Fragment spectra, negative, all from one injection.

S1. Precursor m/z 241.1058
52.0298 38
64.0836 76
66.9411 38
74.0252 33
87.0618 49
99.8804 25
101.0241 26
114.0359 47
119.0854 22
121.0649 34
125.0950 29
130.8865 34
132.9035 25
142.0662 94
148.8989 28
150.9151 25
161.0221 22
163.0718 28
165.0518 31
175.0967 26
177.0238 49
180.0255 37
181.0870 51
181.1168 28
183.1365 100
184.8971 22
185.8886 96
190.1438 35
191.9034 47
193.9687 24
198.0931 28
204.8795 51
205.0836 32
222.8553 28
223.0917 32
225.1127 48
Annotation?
Ion formula probably C12H17O5-. A better scan would help confirm this. Much of the strong signal is not assigned to this ion. RT = 3.9 min Energy setting: 15.

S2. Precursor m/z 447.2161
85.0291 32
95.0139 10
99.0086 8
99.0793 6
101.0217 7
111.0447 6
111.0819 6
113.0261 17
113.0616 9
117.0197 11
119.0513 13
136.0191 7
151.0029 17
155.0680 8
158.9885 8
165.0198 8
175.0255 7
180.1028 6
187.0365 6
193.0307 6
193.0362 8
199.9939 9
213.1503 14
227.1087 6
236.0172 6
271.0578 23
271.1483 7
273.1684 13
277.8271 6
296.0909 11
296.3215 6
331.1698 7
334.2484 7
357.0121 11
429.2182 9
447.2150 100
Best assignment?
Candidate ion formulas, none certain: C20H35N2O7S- (score 0.11, explains 86%). RT = 3.9 min Energy setting: 15.

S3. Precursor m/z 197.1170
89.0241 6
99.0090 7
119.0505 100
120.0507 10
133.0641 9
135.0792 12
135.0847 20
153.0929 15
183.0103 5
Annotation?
Ion formula probably C11H17O3-. A better scan would help confirm this. RT = 4.0 min Energy setting: 15.
Annotated peaks: 153.0929: C9H13O2- loss of C2H4O; 119.0505: C8H7O- loss of C3H10O2; 99.0090: C4H3O3- loss of C7H14; 89.0241: C3H5O3- loss of C8H12

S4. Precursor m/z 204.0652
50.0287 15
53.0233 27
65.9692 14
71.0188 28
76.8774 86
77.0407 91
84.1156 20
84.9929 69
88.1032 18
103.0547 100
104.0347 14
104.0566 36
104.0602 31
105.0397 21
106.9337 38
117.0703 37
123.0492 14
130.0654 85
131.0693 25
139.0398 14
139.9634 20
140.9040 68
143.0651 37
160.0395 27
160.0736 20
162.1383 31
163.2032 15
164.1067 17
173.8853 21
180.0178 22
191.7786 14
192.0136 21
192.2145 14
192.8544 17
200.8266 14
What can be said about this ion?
The ion is C11H10NO3-. A better scan would help confirm this. Much of the strong signal is not assigned to this ion. RT = 4.0 min Energy setting: 15.

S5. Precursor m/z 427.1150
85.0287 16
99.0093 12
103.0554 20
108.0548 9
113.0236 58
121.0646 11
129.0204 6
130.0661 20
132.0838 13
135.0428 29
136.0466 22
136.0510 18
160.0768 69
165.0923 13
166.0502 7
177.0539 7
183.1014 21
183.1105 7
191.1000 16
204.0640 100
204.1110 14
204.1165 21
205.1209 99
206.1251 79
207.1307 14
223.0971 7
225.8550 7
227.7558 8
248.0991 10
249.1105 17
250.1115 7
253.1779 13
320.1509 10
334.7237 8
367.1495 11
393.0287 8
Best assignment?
Unknown. RT = 4.0 min Energy setting: 15.

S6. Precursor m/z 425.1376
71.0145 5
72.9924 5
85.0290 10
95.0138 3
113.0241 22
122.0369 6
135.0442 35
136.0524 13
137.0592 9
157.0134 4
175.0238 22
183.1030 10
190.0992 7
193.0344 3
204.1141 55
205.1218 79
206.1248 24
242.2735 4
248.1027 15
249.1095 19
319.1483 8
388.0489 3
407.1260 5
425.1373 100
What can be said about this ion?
Not annotated. RT = 4.1 min Energy setting: 15.

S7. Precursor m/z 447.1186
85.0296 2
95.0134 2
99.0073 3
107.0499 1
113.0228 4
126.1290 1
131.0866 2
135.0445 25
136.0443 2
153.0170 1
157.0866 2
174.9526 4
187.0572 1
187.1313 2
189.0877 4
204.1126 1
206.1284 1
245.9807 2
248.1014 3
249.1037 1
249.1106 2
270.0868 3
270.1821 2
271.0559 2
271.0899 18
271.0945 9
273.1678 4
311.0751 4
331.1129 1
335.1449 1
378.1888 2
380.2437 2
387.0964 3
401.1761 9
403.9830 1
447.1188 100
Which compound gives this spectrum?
Mass differences fit C2H4O2 to 387.0964. Candidate ion formulas, none certain: C16H23N4O9S- (score 0.13, explains 78%). RT = 4.1 min Energy setting: 15.

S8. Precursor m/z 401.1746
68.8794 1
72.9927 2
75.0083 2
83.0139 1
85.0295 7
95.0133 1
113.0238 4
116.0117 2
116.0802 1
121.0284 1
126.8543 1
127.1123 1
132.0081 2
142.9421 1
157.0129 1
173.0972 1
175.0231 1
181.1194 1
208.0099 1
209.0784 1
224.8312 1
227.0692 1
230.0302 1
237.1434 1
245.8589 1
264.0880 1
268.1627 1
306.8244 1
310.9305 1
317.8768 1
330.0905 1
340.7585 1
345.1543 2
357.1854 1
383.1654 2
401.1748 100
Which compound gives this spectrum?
Mass differences fit H2O to 383.1654, CO2 to 357.1854. Candidate ion formulas, none certain: C18H29N2O6S- (score 0.20, explains 69%). RT = 4.1 min Energy setting: 15.

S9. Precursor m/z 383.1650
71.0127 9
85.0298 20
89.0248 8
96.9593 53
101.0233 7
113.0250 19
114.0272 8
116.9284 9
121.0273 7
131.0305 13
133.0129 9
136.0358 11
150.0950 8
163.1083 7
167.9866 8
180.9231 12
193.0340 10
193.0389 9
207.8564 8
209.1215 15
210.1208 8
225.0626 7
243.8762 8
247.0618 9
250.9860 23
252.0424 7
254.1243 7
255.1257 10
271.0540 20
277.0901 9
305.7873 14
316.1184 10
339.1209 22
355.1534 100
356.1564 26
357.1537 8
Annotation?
Unknown. RT = 4.2 min Energy setting: 15.

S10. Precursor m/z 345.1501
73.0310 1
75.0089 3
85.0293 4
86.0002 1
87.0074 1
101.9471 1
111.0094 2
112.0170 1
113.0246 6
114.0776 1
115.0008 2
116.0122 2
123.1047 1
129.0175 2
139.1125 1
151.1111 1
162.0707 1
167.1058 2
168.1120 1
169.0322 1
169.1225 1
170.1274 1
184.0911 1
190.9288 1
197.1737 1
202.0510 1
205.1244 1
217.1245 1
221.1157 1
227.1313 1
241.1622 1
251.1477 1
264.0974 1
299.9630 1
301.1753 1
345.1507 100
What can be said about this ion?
Not annotated. RT = 4.2 min Energy setting: 15.

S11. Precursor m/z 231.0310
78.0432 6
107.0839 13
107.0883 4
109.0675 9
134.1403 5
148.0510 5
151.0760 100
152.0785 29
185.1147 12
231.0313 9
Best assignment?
Likely formula C9H12O5S ([M-H]-, ion C9H11O5S-). A better scan would help confirm this. RT = 4.2 min Energy setting: 15.
Annotated peaks: 231.0313: C9H11O5S- (precursor); 151.0760: C9H11O2- loss of SO3

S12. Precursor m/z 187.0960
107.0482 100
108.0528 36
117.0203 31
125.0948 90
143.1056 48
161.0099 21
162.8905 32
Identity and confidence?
The ion is C9H15O4-. A better scan would help confirm this. Much of the strong signal is not assigned to this ion. RT = 4.2 min Energy setting: 15.

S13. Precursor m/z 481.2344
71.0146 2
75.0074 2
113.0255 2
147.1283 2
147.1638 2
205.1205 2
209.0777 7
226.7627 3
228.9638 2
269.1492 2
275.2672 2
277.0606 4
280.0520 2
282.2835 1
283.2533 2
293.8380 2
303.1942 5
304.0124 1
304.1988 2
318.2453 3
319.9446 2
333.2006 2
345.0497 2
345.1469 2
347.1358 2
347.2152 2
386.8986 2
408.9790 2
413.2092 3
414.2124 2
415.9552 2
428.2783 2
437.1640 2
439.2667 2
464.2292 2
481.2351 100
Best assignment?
Unassigned. RT = 4.3 min Energy setting: 15.

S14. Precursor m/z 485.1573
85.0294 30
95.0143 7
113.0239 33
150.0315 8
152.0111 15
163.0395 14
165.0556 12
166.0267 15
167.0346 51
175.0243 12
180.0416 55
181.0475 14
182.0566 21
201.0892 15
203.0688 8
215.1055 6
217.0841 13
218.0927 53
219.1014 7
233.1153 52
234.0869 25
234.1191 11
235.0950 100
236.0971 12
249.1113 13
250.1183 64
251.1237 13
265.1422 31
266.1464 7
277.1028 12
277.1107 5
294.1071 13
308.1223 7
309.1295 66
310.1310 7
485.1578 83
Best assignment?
Unassigned. RT = 4.3 min Energy setting: 15.

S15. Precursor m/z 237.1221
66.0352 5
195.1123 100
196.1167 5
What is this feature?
Ion formula probably C12H17N2O3-. A better scan would help confirm this. RT = 4.4 min Energy setting: 15.

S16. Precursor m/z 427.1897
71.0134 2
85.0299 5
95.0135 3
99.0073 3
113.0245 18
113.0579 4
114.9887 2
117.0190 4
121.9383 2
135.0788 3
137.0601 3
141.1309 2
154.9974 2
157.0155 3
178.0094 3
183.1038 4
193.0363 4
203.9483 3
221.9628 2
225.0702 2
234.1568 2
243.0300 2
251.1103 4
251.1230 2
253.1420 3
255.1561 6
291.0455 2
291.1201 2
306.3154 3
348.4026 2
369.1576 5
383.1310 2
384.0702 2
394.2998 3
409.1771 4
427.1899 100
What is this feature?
Mass differences fit H2O to 409.1771. RT = 4.4 min Energy setting: 15.

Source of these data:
Mass spectrometer: Waters SYNAPT G2-S
